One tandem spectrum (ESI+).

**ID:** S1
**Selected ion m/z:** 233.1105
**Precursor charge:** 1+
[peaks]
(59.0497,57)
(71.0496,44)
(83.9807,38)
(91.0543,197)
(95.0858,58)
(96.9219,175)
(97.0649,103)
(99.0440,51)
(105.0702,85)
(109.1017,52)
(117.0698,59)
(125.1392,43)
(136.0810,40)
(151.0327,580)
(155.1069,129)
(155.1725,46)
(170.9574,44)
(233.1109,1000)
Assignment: C13H17N2S+; most likely C13H16N2S as [M+H]+. No structure assigned. A better scan would help confirm this. It comes off at 4.7 min.
Fragment ions: 91.0543 = C7H7+ | 95.0858 = C7H11+ | 105.0702 = C8H9+ | 109.1017 = C8H13+ | 117.0698 = C9H9+ | 151.0327 = C7H7N2S+ | 233.1109 = C13H17N2S+ (precursor)

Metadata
Instrument: Q Exactive
Run type: pooled QC
Data set: Nicotine Feeding Response Metabolomics
Keywords: nicotine, untargetted metabolomics
